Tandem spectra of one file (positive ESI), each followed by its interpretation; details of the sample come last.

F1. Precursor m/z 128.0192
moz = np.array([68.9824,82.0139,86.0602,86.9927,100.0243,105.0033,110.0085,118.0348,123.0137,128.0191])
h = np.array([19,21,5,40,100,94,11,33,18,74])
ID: Likely magnesium adduct ion: MgC3H6NO3+. Estimated probability 0.73. Retention 0.2 min.

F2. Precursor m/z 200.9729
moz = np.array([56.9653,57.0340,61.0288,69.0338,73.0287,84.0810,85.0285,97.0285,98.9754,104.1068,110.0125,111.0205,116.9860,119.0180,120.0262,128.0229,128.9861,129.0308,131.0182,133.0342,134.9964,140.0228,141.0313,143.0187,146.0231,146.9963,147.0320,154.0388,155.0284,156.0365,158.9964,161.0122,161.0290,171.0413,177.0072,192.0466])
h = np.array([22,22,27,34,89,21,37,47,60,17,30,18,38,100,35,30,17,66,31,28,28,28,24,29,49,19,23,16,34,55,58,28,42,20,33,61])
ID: Likely calcium adduct ion: CaC8H3NO3+. A better scan would help confirm this. Estimated probability 0.91. Retention 0.3 min.

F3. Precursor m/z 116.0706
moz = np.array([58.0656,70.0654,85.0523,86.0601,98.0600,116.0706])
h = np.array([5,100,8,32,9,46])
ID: Likely Proline, O=C(O)C1CCCN1 (C5H9NO2, [M+H]+). Estimated probability 0.87. Retention 0.3 min.
Candidates for C5H9NO2 [M+H]+, with the chance of each: Proline, O=C(O)C1CCCN1 (87%) | other (13%)
Fragment ions: 58.0656 = C3H8N+ loss of C2H2O2 | 70.0654 = C4H8N+ pyrrolinium (proline/pyrrolidine immonium) | 86.0601 = C4H8NO+ loss of CH2O | 98.0600 = C5H8NO+ loss of H2O | 116.0706 = precursor

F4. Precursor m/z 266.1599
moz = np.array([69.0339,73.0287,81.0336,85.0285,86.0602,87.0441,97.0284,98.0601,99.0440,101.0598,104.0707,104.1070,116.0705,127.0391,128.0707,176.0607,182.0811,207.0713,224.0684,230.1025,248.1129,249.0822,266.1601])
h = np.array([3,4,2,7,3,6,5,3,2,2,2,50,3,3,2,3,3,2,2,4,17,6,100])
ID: [M]+ of C11H24NO6; a weak lead is C[N+](C)(C)CCOC1OC(CO)C(O)C(O)C1O or something close to it. Estimated probability 0.61. Retention 0.3 min.
Candidates for C11H24NO6 [M]+, with the chance of each: C[N+](C)(C)CCOC1OC(CO)C(O)C(O)C1O (61%) | C[N+](C)(C)CCOCC1OC(O)C(O)C(O)C1O (4%) | other (35%)
Fragment ions: 69.0339 = C4H5O+ loss of C7H19NO5 | 73.0287 = C3H5O2+ loss of C8H19NO4 | 85.0285 = C4H5O2+ loss of C7H19NO4 | 86.0602 = C4H8NO+ loss of C7H16O5 | 87.0441 = C4H7O2+ loss of C7H17NO4 | 97.0284 = C5H5O2+ loss of C6H19NO4 | 98.0601 = C5H8NO+ loss of C6H16O5 | 104.1070 = C5H14NO+ loss of C6H10O5 | 116.0705 = C5H10NO2+ loss of C6H14O4 | 127.0391 = C6H7O3+ loss of C5H17NO3 | 182.0811 = C9H12NO3+ loss of C2H12O3 | 266.1601 = precursor

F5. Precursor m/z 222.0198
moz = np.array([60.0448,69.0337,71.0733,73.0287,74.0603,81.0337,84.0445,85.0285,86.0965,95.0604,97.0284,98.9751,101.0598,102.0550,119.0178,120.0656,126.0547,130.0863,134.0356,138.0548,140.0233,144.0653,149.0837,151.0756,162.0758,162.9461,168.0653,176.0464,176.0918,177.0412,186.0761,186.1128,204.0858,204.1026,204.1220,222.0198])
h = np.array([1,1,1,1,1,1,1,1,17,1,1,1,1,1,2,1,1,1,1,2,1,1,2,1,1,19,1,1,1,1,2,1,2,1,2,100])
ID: [M+K]+ of C5H13NO4S; best candidate, uncertain: choline sulfate, C[N+](C)(C)CCOS(=O)(=O)[O-]. A better scan would help confirm this. Estimated probability 0.70. Retention 0.3 min.
Candidates for C5H13NO4S [M+K]+, with the chance of each: choline sulfate, C[N+](C)(C)CCOS(=O)(=O)[O-] (70%) | other (30%)
Fragment ions: 60.0448 = C2H6NO+ loss of C3H7KO3S | 73.0287 = C3H5O2+ loss of C2H8KNO2S | 84.0445 = C4H6NO+ loss of CH7KO3S | 85.0285 = C4H5O2+ loss of CH8KNO2S | 86.0965 = C5H12N+ loss of HKO4S | 97.0284 = C5H5O2+ loss of H8KNO2S | 98.9751 = H3O4S+ loss of C5H10KN | 101.0598 = C5H9O2+ loss of H4KNO2S | 102.0550 = C4H8NO2+ loss of CH5KO2S | 120.0656 = C4H10NO3+ loss of CH3KOS | 162.9461 = C2H4KO4S+ loss of C3H9N | 222.0198 = precursor

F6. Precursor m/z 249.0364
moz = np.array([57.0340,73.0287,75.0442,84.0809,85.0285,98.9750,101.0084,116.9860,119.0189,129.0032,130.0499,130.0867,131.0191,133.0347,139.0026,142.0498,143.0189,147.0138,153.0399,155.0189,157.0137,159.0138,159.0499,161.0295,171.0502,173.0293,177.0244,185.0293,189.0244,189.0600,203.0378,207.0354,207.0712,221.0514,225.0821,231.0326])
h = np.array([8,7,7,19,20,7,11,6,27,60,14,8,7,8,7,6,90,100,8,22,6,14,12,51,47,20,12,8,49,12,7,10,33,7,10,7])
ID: Small ions: 130.0499 C5H8NO3+, 85.0285 C4H5O2+, 75.0442 C3H7O2+, 73.0287 C3H5O2+, 57.0340 C3H5O+. Retention 0.3 min.

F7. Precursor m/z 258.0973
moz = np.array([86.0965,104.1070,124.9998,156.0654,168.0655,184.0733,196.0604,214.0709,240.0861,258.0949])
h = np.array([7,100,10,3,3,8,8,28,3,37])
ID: Best ion formula, uncertain: C11H16NO6+. This ion alone may not settle the call. Retention 0.4 min.

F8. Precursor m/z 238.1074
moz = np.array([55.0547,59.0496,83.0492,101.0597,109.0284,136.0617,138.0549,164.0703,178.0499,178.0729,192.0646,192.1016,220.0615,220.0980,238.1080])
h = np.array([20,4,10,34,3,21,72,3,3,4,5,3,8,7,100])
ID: Composition C12H16NO4+; not identified further. A better scan would help confirm this. Estimated probability 0.98. Retention 0.4 min.
Fragment ions: 55.0547 = C4H7+ loss of C8H9NO4 | 59.0496 = C3H7O+ loss of C9H9NO3 | 83.0492 = C5H7O+ loss of C7H9NO3 | 101.0597 = C5H9O2+ loss of C7H7NO2 | 138.0549 = C7H8NO2+ loss of C5H8O2 | 192.0646 = C10H10NO3+ loss of C2H6O | 238.1080 = precursor

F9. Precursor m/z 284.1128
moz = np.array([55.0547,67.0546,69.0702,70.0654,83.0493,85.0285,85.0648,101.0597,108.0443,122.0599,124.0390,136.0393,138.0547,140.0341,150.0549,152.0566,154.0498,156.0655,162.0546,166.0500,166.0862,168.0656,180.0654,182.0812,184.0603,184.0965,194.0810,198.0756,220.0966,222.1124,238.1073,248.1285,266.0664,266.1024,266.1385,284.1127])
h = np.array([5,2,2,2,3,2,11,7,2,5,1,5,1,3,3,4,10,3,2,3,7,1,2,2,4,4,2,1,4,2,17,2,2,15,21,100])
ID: Composition C13H18NO6+; not identified further. Estimated probability 0.99. Retention 0.5 min.
Fragment ions: 55.0547 = C4H7+ | 67.0546 = C5H7+ | 69.0702 = C5H9+ | 70.0654 = C4H8N+ | 83.0493 = C5H7O+ | 85.0285 = C4H5O2+ loss of C9H13NO4 | 85.0648 = C5H9O+ loss of C8H9NO5 | 101.0597 = C5H9O2+ loss of C8H9NO4 | 108.0443 = C6H6NO+ loss of C7H12O5 | 122.0599 = C7H8NO+ loss of C6H10O5 | 124.0390 = C6H6NO2+ loss of C7H12O4 | 136.0393 = C7H6NO2+ loss of C6H12O4 | 138.0547 = C7H8NO2+ loss of C6H10O4 | 140.0341 = C6H6NO3+ loss of C7H12O3 | 150.0549 = C8H8NO2+ loss of C5H10O4 | 154.0498 = C7H8NO3+ loss of C6H10O3 | 156.0655 = C7H10NO3+ loss of C6H8O3 | 162.0546 = C9H8NO2+ loss of C4H10O4 | 166.0500 = C8H8NO3+ loss of C5H10O3 | 166.0862 = C9H12NO2+ loss of C4H6O4 | 168.0656 = C8H10NO3+ loss of C5H8O3 | 180.0654 = C9H10NO3+ loss of C4H8O3 | 182.0812 = C9H12NO3+ loss of C4H6O3 | 184.0603 = C8H10NO4+ loss of C5H8O2 | 184.0965 = C9H14NO3+ loss of C4H4O3 | 194.0810 = C10H12NO3+ loss of C3H6O3 | 198.0756 = C9H12NO4+ loss of C4H6O2 | 220.0966 = C12H14NO3+ loss of CH2O2 + H2O | 222.1124 = C12H16NO3+ loss of CH2O3 | 238.1073 = C12H16NO4+ loss of CH2O2 | 266.1024 = C13H16NO5+ loss of H2O | 284.1127 = precursor

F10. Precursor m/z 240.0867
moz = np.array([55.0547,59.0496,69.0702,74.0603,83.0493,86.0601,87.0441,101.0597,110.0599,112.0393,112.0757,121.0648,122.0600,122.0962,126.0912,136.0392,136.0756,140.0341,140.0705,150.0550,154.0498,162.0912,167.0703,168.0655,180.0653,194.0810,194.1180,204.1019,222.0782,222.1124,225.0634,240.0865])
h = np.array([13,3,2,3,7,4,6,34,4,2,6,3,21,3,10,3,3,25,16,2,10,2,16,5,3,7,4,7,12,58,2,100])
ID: Ion C11H14NO5+, likely [M+H]+ of C11H13NO5; structure open. Estimated probability 0.81. Retention 0.5 min.
Fragment ions: 55.0547 = C4H7+ loss of C7H7NO5 | 59.0496 = C3H7O+ loss of C8H7NO4 | 69.0702 = C5H9+ loss of C6H5NO5 | 74.0603 = C3H8NO+ loss of C8H6O4 | 83.0493 = C5H7O+ loss of C6H7NO4 | 86.0601 = C4H8NO+ loss of C7H6O4 | 87.0441 = C4H7O2+ loss of C7H7NO3 | 101.0597 = C5H9O2+ loss of C6H5NO3 | 110.0599 = C6H8NO+ loss of C5H6O4 | 112.0393 = C5H6NO2+ loss of C6H8O3 | 112.0757 = C6H10NO+ loss of C5H4O4 | 121.0648 = C8H9O+ loss of C3H5NO4 | 122.0600 = C7H8NO+ loss of C4H6O4 | 122.0962 = C8H12N+ loss of C3H2O5 | 126.0912 = C7H12NO+ loss of C4H2O4 | 136.0392 = C7H6NO2+ loss of C4H8O3 | 136.0756 = C8H10NO+ loss of C3H4O4 | 140.0341 = C6H6NO3+ loss of C5H8O2 | 140.0705 = C7H10NO2+ loss of C4H4O3 | 150.0550 = C8H8NO2+ loss of C3H6O3 | 154.0498 = C7H8NO3+ loss of C4H6O2 | 167.0703 = C9H11O3+ loss of C2H3NO2 | 168.0655 = C8H10NO3+ loss of C3H4O2 | 180.0653 = C9H10NO3+ loss of C2H4O2 | 194.0810 = C10H12NO3+ loss of CH2O2 | 240.0865 = precursor

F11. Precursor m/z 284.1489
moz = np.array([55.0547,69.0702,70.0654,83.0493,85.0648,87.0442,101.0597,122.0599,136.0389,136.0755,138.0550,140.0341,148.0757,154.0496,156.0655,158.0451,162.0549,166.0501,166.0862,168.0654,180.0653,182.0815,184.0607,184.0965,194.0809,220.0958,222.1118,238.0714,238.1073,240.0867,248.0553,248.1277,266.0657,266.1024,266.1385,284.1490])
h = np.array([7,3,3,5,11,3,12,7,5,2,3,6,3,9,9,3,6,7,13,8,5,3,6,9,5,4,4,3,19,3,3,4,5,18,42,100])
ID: Best ion formula, uncertain: C14H22NO5+. Estimated probability 0.82. Retention 0.5 min.
Fragment ions: 55.0547 = C4H7+ | 69.0702 = C5H9+ | 70.0654 = C4H8N+ | 83.0493 = C5H7O+ | 85.0648 = C5H9O+ loss of C9H13NO4 | 87.0442 = C4H7O2+ loss of C10H15NO3 | 101.0597 = C5H9O2+ loss of C9H13NO3 | 122.0599 = C7H8NO+ loss of C7H14O4 | 136.0389 = C7H6NO2+ loss of C7H16O3 | 136.0755 = C8H10NO+ loss of C6H12O4 | 138.0550 = C7H8NO2+ loss of C7H14O3 | 140.0341 = C6H6NO3+ loss of C8H16O2 | 148.0757 = C9H10NO+ loss of C5H12O4 | 154.0496 = C7H8NO3+ loss of C7H14O2 | 156.0655 = C7H10NO3+ loss of C7H12O2 | 158.0451 = C6H8NO4+ loss of C8H14O | 166.0501 = C8H8NO3+ loss of C6H14O2 | 166.0862 = C9H12NO2+ loss of C5H10O3 | 168.0654 = C8H10NO3+ loss of C6H12O2 | 180.0653 = C9H10NO3+ loss of C5H12O2 | 182.0815 = C9H12NO3+ loss of C5H10O2 | 184.0607 = C8H10NO4+ loss of C6H12O | 184.0965 = C9H14NO3+ loss of C5H8O2 | 194.0809 = C10H12NO3+ loss of C4H10O2 | 222.1118 = C12H16NO3+ loss of C2H6O2 | 238.1073 = C12H16NO4+ loss of C2H6O | 240.0867 = C11H14NO5+ loss of C3H8 | 248.1277 = C14H18NO3+ loss of 2 H2O | 266.1385 = C14H20NO4+ loss of H2O | 284.1490 = precursor

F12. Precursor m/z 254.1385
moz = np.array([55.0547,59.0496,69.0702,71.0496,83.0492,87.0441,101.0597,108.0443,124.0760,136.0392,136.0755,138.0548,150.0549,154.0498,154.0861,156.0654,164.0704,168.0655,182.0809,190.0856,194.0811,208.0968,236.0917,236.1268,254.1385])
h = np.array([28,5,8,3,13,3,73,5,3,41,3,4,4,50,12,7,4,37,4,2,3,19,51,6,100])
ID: Ion C13H20NO4+, likely [M+H]+ of C13H19NO4; structure open. Estimated probability 0.82. Retention 0.5 min.
Fragment ions: 55.0547 = C4H7+ loss of C9H13NO4 | 59.0496 = C3H7O+ loss of C10H13NO3 | 69.0702 = C5H9+ loss of C8H11NO4 | 83.0492 = C5H7O+ loss of C8H13NO3 | 101.0597 = C5H9O2+ loss of C8H11NO2 | 108.0443 = C6H6NO+ loss of C7H14O3 | 136.0392 = C7H6NO2+ loss of C6H14O2 | 136.0755 = C8H10NO+ loss of C5H10O3 | 138.0548 = C7H8NO2+ loss of C6H12O2 | 150.0549 = C8H8NO2+ loss of C5H12O2 | 154.0498 = C7H8NO3+ loss of C6H12O | 154.0861 = C8H12NO2+ loss of C5H8O2 | 156.0654 = C7H10NO3+ loss of C6H10O | 164.0704 = C9H10NO2+ loss of C4H10O2 | 168.0655 = C8H10NO3+ loss of C5H10O | 182.0809 = C9H12NO3+ loss of C4H8O | 208.0968 = C11H14NO3+ loss of C2H6O | 254.1385 = precursor

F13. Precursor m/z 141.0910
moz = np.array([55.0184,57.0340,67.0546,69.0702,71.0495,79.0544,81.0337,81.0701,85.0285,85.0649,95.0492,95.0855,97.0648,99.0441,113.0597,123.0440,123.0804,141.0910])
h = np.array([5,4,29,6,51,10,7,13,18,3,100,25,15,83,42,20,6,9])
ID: Composition C8H13O2+; not identified further. A better scan would help confirm this. Estimated probability 0.97. Retention 0.6 min.
Fragment ions: 55.0184 = C3H3O+ loss of C5H10O | 57.0340 = C3H5O+ loss of C5H8O | 67.0546 = C5H7+ loss of C3H6O2 | 69.0702 = C5H9+ loss of C3H4O2 | 71.0495 = C4H7O+ loss of C4H6O | 79.0544 = C6H7+ loss of C2H6O2 | 81.0337 = C5H5O+ loss of C3H8O | 81.0701 = C6H9+ loss of C2H4O2 | 85.0285 = C4H5O2+ loss of C4H8 | 95.0492 = C6H7O+ loss of C2H6O | 95.0855 = C7H11+ loss of CH2O2 | 97.0648 = C6H9O+ loss of C2H4O | 99.0441 = C5H7O2+ loss of C3H6 | 113.0597 = C6H9O2+ loss of C2H4 | 123.0804 = C8H11O+ loss of H2O | 141.0910 = precursor

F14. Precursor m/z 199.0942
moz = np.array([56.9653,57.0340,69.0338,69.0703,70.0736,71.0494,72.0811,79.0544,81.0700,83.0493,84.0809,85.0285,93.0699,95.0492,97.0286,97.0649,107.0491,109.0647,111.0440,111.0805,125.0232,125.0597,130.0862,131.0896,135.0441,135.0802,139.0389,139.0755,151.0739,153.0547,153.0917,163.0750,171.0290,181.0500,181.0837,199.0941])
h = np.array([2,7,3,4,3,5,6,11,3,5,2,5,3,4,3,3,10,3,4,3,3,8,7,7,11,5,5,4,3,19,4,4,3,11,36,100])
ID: [M+Na]+ of C8H16O4; best candidate, uncertain: 12-Crown-4, C1COCCOCCOCCO1. This ion alone may not settle the call. Estimated probability 0.51. Retention 0.6 min.
Fragment ions: 57.0340 = C3H5O+ loss of C5H11NaO3 | 69.0338 = C4H5O+ loss of C4H11NaO3 | 69.0703 = C5H9+ loss of C3H7NaO4 | 71.0494 = C4H7O+ loss of C4H9NaO3 | 79.0544 = C6H7+ loss of C2H9NaO4 | 81.0700 = C6H9+ loss of C2H7NaO4 | 83.0493 = C5H7O+ loss of C3H9NaO3 | 85.0285 = C4H5O2+ loss of C4H11NaO2 | 93.0699 = C7H9+ loss of CH7NaO4 | 95.0492 = C6H7O+ loss of C2H9NaO3 | 97.0286 = C5H5O2+ loss of C3H11NaO2 | 97.0649 = C6H9O+ loss of C2H7NaO3 | 107.0491 = C7H7O+ loss of CH9NaO3 | 109.0647 = C7H9O+ loss of CH7NaO3 | 111.0440 = C6H7O2+ loss of C2H9NaO2 | 111.0805 = C7H11O+ loss of CH5NaO3 | 125.0597 = C7H9O2+ loss of CH7NaO2 | 139.0755 = C8H11O2+ loss of H5NaO2 | 151.0739 = C7H12NaO2+ loss of CH4O2 | 181.0837 = C8H14NaO3+ loss of H2O | 199.0941 = precursor

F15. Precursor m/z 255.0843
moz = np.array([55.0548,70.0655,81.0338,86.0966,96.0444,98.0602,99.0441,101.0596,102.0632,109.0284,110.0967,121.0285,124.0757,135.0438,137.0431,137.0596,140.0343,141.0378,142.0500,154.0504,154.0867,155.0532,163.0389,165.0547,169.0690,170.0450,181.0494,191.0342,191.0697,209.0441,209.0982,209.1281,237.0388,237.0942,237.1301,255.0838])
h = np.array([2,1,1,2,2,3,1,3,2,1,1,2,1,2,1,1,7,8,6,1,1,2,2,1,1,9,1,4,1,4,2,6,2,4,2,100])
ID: Small ions: 137.0596 C8H9O2+, 124.0757 C7H10NO+, 109.0284 C6H5O2+, 101.0596 C5H9O2+, 99.0441 C5H7O2+, 98.0602 C5H8NO+, 96.0444 C5H6NO+, 81.0338 C5H5O+, 70.0655 C4H8N+. Retention 0.6 min.

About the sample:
Source given for the study: environmental samples
Instrument: Q Exactive
Preparation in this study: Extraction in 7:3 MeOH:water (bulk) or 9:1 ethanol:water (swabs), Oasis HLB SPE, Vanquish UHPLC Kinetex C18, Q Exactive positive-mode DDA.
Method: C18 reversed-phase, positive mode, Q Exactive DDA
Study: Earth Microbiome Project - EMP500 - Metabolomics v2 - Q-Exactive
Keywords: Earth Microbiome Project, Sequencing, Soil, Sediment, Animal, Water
